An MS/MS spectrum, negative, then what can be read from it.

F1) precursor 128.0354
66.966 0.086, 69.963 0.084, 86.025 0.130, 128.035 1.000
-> Best ion formula, uncertain: C5H6NO3-. The spectrum may be mixed. tR 877 s. Energy setting: 35.

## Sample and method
Species: Homo sapiens
MS platform: Thermo Orbitrap Fusion Lumos Tribrid
Clinical group: leukemia
Material: pre-infusion CD19 CAR-T cells
Method: reversed-phase negative mode
This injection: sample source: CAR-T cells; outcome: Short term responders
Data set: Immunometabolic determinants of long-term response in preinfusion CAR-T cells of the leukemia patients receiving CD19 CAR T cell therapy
